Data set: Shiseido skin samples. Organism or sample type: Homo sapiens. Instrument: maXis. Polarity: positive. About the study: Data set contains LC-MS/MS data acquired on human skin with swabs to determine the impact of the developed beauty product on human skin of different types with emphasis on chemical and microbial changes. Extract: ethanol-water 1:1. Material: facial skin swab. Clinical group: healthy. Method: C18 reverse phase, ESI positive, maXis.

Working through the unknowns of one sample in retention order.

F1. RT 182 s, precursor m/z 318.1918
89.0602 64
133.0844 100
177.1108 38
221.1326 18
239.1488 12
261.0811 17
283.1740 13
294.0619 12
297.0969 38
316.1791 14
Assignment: By mass alone: 89.0602 C4H9O2+. Formula candidates: C15H28NO6+ (score 0.34, explains 45%).

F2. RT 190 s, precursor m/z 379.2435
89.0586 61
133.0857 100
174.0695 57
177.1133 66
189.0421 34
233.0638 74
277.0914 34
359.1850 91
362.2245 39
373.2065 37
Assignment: By mass alone: 89.0586 C4H9O2+.

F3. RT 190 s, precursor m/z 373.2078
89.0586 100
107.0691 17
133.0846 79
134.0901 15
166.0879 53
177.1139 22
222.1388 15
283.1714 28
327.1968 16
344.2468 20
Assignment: Ion formula probably C15H33O10+. A better scan would help confirm this.

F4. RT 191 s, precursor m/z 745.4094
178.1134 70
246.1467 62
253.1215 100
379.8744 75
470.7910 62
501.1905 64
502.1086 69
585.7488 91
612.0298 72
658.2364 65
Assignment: Ion formula probably C30H65O20+. This ion alone may not settle the call.

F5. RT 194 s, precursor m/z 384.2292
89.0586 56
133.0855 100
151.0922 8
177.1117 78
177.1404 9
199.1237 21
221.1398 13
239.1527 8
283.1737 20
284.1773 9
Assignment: By mass alone: 89.0586 C4H9O2+.

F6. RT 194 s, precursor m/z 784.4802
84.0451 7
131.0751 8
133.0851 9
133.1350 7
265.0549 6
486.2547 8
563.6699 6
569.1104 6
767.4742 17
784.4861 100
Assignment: By mass alone: 133.1350 C6H17N2O+, 84.0451 C4H6NO+.

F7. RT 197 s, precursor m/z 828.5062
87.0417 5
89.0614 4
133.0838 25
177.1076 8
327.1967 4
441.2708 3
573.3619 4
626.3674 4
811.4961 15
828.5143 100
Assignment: Ion formula probably C36H78NO19+. A better scan would help confirm this.

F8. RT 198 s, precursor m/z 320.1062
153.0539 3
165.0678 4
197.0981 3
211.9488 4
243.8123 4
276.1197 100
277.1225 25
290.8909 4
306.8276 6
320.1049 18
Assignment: Formula candidates: C15H18N3O3S+ (score 0.24, explains 43%).
